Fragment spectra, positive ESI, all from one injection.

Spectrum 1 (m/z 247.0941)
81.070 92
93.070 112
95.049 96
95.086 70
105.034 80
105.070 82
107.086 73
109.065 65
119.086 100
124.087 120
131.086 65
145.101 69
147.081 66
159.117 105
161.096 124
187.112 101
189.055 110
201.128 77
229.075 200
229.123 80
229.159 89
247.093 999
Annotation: Fragments with one fitting formula: 145.101 C11H13+, 131.086 C10H11+, 124.087 C6H10N3+, 119.086 C9H11+, 109.065 C7H9O+, 107.086 C8H11+, 105.070 C8H9+, 95.086 C7H11+, 95.049 C6H7O+, 93.070 C7H9+, 81.070 C6H9+. No formula scored well. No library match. It comes off at 238 s.

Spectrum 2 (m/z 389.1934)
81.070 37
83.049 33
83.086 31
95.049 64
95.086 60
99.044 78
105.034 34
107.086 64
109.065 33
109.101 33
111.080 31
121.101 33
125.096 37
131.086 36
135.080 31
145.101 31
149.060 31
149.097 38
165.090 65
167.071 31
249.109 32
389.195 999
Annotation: Tentative composition C20H30NaO6+. It comes off at 242 s.
Peaks: 81.070 C6H9+ | 83.049 C5H7O+ | 83.086 C6H11+ | 95.049 C6H7O+ | 95.086 C7H11+ | 99.044 C5H7O2+ | 105.034 C7H5O+ | 107.086 C8H11+ | 109.065 C7H9O+ | 109.101 C8H13+ | 111.080 C7H11O+ | 121.101 C9H13+ | 125.096 C8H13O+ | 131.086 C10H11+ | 135.080 C9H11O+ | 145.101 C11H13+ | 149.060 C9H9O2+ | 149.097 C10H13O+ | 165.090 C10H13O2+ | 167.071 C9H11O3+ | 249.109 C12H18NaO4+ | 389.195 C20H30NaO6+ precursor

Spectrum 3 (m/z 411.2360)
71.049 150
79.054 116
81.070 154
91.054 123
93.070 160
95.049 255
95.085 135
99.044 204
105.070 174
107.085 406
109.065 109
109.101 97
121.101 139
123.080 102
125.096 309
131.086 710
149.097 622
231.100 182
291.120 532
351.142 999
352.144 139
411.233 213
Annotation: Fragments with one fitting formula: 149.097 C10H13O+, 131.086 C10H11+, 125.096 C8H13O+, 121.101 C9H13+, 109.101 C8H13+, 109.065 C7H9O+, 107.085 C8H11+, 105.070 C8H9+, 99.044 C5H7O2+, 95.085 C7H11+, 95.049 C6H7O+, 93.070 C7H9+, 91.054 C7H7+, 81.070 C6H9+, 79.054 C6H7+, 71.049 C4H7O+. No formula scored well. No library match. It comes off at 245 s.

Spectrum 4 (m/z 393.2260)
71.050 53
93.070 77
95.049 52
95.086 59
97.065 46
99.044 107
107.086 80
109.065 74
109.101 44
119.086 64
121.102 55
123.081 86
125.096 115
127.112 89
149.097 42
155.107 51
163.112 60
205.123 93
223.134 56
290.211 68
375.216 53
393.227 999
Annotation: Tentative composition C20H34NaO6+. It comes off at 242 s.
Peaks: 71.050 C4H7O+ | 93.070 C7H9+ | 95.049 C6H7O+ | 95.086 C7H11+ | 97.065 C6H9O+ | 99.044 C5H7O2+ | 107.086 C8H11+ | 109.065 C7H9O+ | 109.101 C8H13+ | 119.086 C9H11+ | 121.102 C9H13+ | 123.081 C8H11O+ | 125.096 C8H13O+ | 127.112 C8H15O+ | 149.097 C10H13O+ | 155.107 C9H15O2+ | 163.112 C11H15O+ | 205.123 C13H17O2+ | 223.134 C13H19O3+ | 393.227 C20H34NaO6+ precursor

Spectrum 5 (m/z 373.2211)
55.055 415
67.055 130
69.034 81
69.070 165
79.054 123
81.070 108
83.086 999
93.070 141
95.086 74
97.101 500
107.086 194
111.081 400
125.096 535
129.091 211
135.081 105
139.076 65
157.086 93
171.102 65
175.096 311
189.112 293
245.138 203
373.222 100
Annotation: Tentative composition C19H33O7+. It comes off at 246 s.
Peaks: 55.055 C4H7+ | 67.055 C5H7+ | 69.034 C4H5O+ | 69.070 C5H9+ | 79.054 C6H7+ | 81.070 C6H9+ | 83.086 C6H11+ | 93.070 C7H9+ | 95.086 C7H11+ | 97.101 C7H13+ | 107.086 C8H11+ | 111.081 C7H11O+ | 125.096 C8H13O+ | 129.091 C7H13O2+ | 135.081 C9H11O+ | 139.076 C8H11O2+ | 157.086 C8H13O3+ | 171.102 C9H15O3+ | 175.096 C8H15O4+ | 189.112 C9H17O4+ | 245.138 C12H21O5+ | 373.222 C19H33O7+ precursor

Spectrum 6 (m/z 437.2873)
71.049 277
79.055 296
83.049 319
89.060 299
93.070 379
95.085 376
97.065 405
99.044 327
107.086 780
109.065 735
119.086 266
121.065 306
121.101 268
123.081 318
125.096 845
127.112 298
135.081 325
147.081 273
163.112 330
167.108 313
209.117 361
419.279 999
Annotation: Fragments with one fitting formula: 135.081 C9H11O+, 127.112 C8H15O+, 125.096 C8H13O+, 123.081 C8H11O+, 121.101 C9H13+, 119.086 C9H11+, 109.065 C7H9O+, 107.086 C8H11+, 99.044 C5H7O2+, 97.065 C6H9O+, 95.085 C7H11+, 93.070 C7H9+, 89.060 C4H9O2+, 83.049 C5H7O+, 79.055 C6H7+, 71.049 C4H7O+. No formula scored well. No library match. It comes off at 242 s.

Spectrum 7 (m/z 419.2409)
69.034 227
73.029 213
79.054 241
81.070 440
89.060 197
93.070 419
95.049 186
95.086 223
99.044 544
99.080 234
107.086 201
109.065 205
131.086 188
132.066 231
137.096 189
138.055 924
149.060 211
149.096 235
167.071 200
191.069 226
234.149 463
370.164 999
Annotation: Fragments with one fitting formula: 167.071 C9H11O3+, 149.096 C10H13O+, 138.055 C7H8NO2+, 132.066 C5H10NO3+, 131.086 C10H11+, 109.065 C7H9O+, 107.086 C8H11+, 99.080 C6H11O+, 99.044 C5H7O2+, 95.086 C7H11+, 93.070 C7H9+, 89.060 C4H9O2+, 81.070 C6H9+, 79.054 C6H7+, 73.029 C3H5O2+, 69.034 C4H5O+. No formula scored well. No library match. It comes off at 239 s.

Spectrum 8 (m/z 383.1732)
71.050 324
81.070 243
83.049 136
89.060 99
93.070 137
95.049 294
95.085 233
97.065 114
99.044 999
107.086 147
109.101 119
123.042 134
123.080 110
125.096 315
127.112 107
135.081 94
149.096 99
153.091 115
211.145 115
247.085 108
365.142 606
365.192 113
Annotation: Fragments with one fitting formula: 149.096 C10H13O+, 135.081 C9H11O+, 127.112 C8H15O+, 125.096 C8H13O+, 123.080 C8H11O+, 109.101 C8H13+, 107.086 C8H11+, 99.044 C5H7O2+, 97.065 C6H9O+, 95.085 C7H11+, 95.049 C6H7O+, 93.070 C7H9+, 89.060 C4H9O2+, 83.049 C5H7O+, 81.070 C6H9+, 71.050 C4H7O+. No formula scored well. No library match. It comes off at 239 s.

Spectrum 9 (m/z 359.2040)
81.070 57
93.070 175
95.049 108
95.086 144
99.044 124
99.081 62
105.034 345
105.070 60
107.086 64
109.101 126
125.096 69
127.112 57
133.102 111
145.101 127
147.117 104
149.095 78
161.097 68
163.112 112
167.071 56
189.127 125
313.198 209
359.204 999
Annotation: Precursor loses CH2O2 to 313.198. Fragments with one fitting formula: 163.112 C11H15O+, 147.117 C11H15+, 145.101 C11H13+, 133.102 C10H13+, 127.112 C8H15O+, 125.096 C8H13O+, 109.101 C8H13+, 107.086 C8H11+, 105.070 C8H9+, 99.081 C6H11O+, 99.044 C5H7O2+, 95.086 C7H11+, 95.049 C6H7O+, 93.070 C7H9+, 81.070 C6H9+. Tentative formulas, best first: C22H31O2S+, score 0.27; C16H32NaO7+, score 0.12. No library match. It comes off at 244 s.

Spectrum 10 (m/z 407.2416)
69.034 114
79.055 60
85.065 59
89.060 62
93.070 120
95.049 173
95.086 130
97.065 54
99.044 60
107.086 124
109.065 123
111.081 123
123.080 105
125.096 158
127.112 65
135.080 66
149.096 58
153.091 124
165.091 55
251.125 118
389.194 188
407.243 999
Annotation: Fragments with one fitting formula: 149.096 C10H13O+, 125.096 C8H13O+, 123.080 C8H11O+, 111.081 C7H11O+, 109.065 C7H9O+, 107.086 C8H11+, 99.044 C5H7O2+, 97.065 C6H9O+, 95.086 C7H11+, 95.049 C6H7O+, 93.070 C7H9+, 89.060 C4H9O2+, 85.065 C5H9O+, 79.055 C6H7+, 69.034 C4H5O+. No formula scored well. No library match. It comes off at 240 s.

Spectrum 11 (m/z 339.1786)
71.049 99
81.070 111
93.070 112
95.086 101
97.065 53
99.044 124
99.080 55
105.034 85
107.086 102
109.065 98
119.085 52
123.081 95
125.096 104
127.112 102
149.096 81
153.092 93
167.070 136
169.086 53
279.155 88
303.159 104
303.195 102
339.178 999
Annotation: Tentative formulas, best first: C18H27O6+, score 0.81. Under C18H27O6+: peaks explained: 303.159 C18H23O4+, 169.086 C9H13O3+, 167.070 C9H11O3+, 153.092 C9H13O2+, 149.096 C10H13O+, 127.112 C8H15O+, 125.096 C8H13O+, 123.081 C8H11O+, 119.085 C9H11+, 109.065 C7H9O+, 107.086 C8H11+, 105.034 C7H5O+, 99.080 C6H11O+, 99.044 C5H7O2+, 97.065 C6H9O+, 95.086 C7H11+, 93.070 C7H9+, 81.070 C6H9+, 71.049 C4H7O+. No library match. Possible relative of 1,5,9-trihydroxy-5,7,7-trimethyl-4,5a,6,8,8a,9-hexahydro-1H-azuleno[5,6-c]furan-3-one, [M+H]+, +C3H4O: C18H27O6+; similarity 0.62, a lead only. It comes off at 245 s.

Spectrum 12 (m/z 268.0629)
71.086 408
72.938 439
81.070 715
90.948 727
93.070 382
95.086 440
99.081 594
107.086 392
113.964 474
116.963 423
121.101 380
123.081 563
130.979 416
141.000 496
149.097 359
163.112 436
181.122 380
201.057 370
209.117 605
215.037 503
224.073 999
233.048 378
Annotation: Reads as iron adduct ion (FeC11H18NO3+). A better scan would help confirm this. It comes off at 239 s.

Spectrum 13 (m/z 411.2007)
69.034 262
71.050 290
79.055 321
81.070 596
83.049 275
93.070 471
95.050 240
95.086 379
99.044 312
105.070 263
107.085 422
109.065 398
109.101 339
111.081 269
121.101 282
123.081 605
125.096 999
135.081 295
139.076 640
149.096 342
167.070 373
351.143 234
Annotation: Tentative composition C21H31O8+. It comes off at 243 s.
Peaks: 69.034 C4H5O+ | 71.050 C4H7O+ | 79.055 C6H7+ | 81.070 C6H9+ | 83.049 C5H7O+ | 93.070 C7H9+ | 95.050 C6H7O+ | 95.086 C7H11+ | 99.044 C5H7O2+ | 105.070 C8H9+ | 107.085 C8H11+ | 109.065 C7H9O+ | 109.101 C8H13+ | 111.081 C7H11O+ | 121.101 C9H13+ | 123.081 C8H11O+ | 125.096 C8H13O+ | 135.081 C9H11O+ | 139.076 C8H11O2+ | 149.096 C10H13O+ | 167.070 C9H11O3+ | 351.143 C18H23O7+ loss of C3H8O

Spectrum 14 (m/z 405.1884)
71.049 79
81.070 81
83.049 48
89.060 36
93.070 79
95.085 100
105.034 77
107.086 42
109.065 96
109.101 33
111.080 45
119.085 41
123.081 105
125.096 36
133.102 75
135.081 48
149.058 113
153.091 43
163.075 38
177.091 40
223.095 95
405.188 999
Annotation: Likely formula C20H30O7 ([M+Na]+, ion C20H30NaO7+). It comes off at 244 s.
Peaks: 71.049 C4H7O+ | 81.070 C6H9+ | 83.049 C5H7O+ | 89.060 C4H9O2+ | 93.070 C7H9+ | 95.085 C7H11+ | 105.034 C7H5O+ | 107.086 C8H11+ | 109.065 C7H9O+ | 109.101 C8H13+ | 111.080 C7H11O+ | 119.085 C9H11+ | 123.081 C8H11O+ | 125.096 C8H13O+ | 133.102 C10H13+ | 135.081 C9H11O+ | 149.058 C7H10NaO2+ | 153.091 C9H13O2+ | 163.075 C10H11O2+ | 177.091 C11H13O2+ | 223.095 C10H16NaO4+ | 405.188 C20H30NaO7+ precursor

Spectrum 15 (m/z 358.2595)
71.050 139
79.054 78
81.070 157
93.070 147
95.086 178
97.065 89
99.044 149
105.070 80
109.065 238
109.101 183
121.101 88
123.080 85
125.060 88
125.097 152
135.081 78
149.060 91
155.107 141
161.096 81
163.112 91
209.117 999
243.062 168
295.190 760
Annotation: Tentative composition C19H36NO5+. It comes off at 240 s.
Peaks: 71.050 C4H7O+ | 79.054 C6H7+ | 81.070 C6H9+ | 93.070 C7H9+ | 95.086 C7H11+ | 97.065 C6H9O+ | 99.044 C5H7O2+ | 105.070 C8H9+ | 109.065 C7H9O+ | 109.101 C8H13+ | 121.101 C9H13+ | 123.080 C8H11O+ | 125.060 C7H9O2+ | 125.097 C8H13O+ | 135.081 C9H11O+ | 149.060 C9H9O2+ | 155.107 C9H15O2+ | 161.096 C11H13O+ | 163.112 C11H15O+ | 295.190 C17H27O4+ loss of C2H9NO

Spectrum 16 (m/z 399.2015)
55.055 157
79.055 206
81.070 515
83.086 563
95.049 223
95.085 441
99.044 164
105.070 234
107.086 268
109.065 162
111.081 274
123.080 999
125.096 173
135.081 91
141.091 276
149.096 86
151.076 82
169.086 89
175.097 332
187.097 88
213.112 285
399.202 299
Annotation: Tentative composition C20H31O8+. It comes off at 244 s.
Peaks: 55.055 C4H7+ | 79.055 C6H7+ | 81.070 C6H9+ | 83.086 C6H11+ | 95.049 C6H7O+ | 95.085 C7H11+ | 99.044 C5H7O2+ | 105.070 C8H9+ | 107.086 C8H11+ | 109.065 C7H9O+ | 111.081 C7H11O+ | 123.080 C8H11O+ | 125.096 C8H13O+ | 135.081 C9H11O+ | 141.091 C8H13O2+ | 149.096 C10H13O+ | 151.076 C9H11O2+ | 169.086 C9H13O3+ | 175.097 C8H15O4+ | 187.097 C9H15O4+ | 213.112 C11H17O4+ | 399.202 C20H31O8+ precursor

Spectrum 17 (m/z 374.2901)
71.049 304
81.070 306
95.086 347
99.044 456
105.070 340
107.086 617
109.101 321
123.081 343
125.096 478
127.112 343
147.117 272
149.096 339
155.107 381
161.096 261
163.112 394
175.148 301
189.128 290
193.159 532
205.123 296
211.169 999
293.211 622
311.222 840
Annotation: Tentative formulas, best first: C20H40NO5+, score 0.90. Under C20H40NO5+: peaks explained: 311.222 C18H31O4+, 293.211 C18H29O3+, 211.169 C13H23O2+, 205.123 C13H17O2+, 193.159 C13H21O+, 189.128 C13H17O+, 175.148 C13H19+, 163.112 C11H15O+, 161.096 C11H13O+, 155.107 C9H15O2+, 149.096 C10H13O+, 147.117 C11H15+, 127.112 C8H15O+, 125.096 C8H13O+, 123.081 C8H11O+, 109.101 C8H13+, 107.086 C8H11+, 105.070 C8H9+, 99.044 C5H7O2+, 95.086 C7H11+, 81.070 C6H9+, 71.049 C4H7O+. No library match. It comes off at 238 s.

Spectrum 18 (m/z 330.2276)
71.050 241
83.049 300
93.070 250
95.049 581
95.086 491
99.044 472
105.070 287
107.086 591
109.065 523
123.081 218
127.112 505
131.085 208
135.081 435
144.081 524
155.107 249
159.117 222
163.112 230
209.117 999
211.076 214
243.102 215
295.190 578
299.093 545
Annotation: Precursor loses H2O + NH3 to 295.190. Tentative formulas, best first: C17H32NO5+, score 0.61. Under C17H32NO5+: assigned ions: 295.190 C17H27O4+, 163.112 C11H15O+, 159.117 C12H15+, 155.107 C9H15O2+, 144.081 C10H10N+, 135.081 C9H11O+, 131.085 C10H11+, 127.112 C8H15O+, 123.081 C8H11O+, 109.065 C7H9O+, 107.086 C8H11+, 105.070 C8H9+, 99.044 C5H7O2+, 95.086 C7H11+, 95.049 C6H7O+, 93.070 C7H9+, 83.049 C5H7O+, 71.050 C4H7O+. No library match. It comes off at 241 s.

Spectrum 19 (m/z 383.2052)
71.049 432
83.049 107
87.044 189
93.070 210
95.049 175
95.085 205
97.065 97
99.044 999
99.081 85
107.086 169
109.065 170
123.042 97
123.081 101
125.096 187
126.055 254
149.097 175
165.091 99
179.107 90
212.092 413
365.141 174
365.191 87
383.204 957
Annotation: Fragments with one fitting formula: 149.097 C10H13O+, 126.055 C6H8NO2+, 125.096 C8H13O+, 123.081 C8H11O+, 109.065 C7H9O+, 107.086 C8H11+, 99.081 C6H11O+, 99.044 C5H7O2+, 97.065 C6H9O+, 95.085 C7H11+, 95.049 C6H7O+, 93.070 C7H9+, 87.044 C4H7O2+, 83.049 C5H7O+, 71.049 C4H7O+. No formula scored well. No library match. It comes off at 242 s.

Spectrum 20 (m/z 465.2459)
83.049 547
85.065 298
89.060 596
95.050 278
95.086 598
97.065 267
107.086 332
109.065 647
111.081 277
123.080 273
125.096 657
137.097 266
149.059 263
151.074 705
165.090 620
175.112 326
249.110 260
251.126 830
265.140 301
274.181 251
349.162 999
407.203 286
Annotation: Fragments with one fitting formula: 137.097 C9H13O+, 125.096 C8H13O+, 123.080 C8H11O+, 111.081 C7H11O+, 109.065 C7H9O+, 107.086 C8H11+, 97.065 C6H9O+, 95.086 C7H11+, 95.050 C6H7O+, 89.060 C4H9O2+, 85.065 C5H9O+, 83.049 C5H7O+. No formula scored well. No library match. It comes off at 237 s.

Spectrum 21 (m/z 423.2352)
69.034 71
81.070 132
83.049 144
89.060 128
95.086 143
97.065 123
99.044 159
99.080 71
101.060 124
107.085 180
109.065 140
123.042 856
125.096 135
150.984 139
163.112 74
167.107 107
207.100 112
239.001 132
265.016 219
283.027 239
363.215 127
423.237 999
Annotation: Tentative composition C21H36NaO7+. This spectrum alone may not be enough to confirm it. It comes off at 246 s.
Peaks: 69.034 C4H5O+ | 81.070 C6H9+ | 83.049 C5H7O+ | 89.060 C4H9O2+ | 95.086 C7H11+ | 97.065 C6H9O+ | 99.044 C5H7O2+ | 99.080 C6H11O+ | 101.060 C5H9O2+ | 107.085 C8H11+ | 109.065 C7H9O+ | 123.042 C5H8NaO2+ | 125.096 C8H13O+ | 150.984 CH4NaO7+ | 163.112 C11H15O+ | 167.107 C10H15O2+ | 207.100 C10H16NaO3+ | 363.215 C19H32NaO5+ loss of C2H4O2 | 423.237 C21H36NaO7+ precursor

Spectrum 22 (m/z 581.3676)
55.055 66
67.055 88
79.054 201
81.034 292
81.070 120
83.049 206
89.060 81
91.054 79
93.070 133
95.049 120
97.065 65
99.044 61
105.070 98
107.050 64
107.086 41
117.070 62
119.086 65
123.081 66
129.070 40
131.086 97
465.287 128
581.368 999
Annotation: Tentative formulas, best first: C32H53O9+, score 0.84. Under C32H53O9+: fragments: 465.287 C26H41O7+, 131.086 C10H11+, 129.070 C10H9+, 123.081 C8H11O+, 119.086 C9H11+, 117.070 C9H9+, 107.086 C8H11+, 107.050 C7H7O+, 105.070 C8H9+, 99.044 C5H7O2+, 97.065 C6H9O+, 95.049 C6H7O+, 93.070 C7H9+, 91.054 C7H7+, 83.049 C5H7O+, 81.070 C6H9+, 81.034 C5H5O+, 79.054 C6H7+, 67.055 C5H7+, 55.055 C4H7+. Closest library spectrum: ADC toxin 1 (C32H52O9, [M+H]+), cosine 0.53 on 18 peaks; too weak to name it. It comes off at 247 s.

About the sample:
MS platform: Q Exactive
Run type: blank
Method: C18 RP-UHPLC Q Exactive positive
Study: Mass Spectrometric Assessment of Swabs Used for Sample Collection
Tags: Swab, metabolomics, GNPS, feces
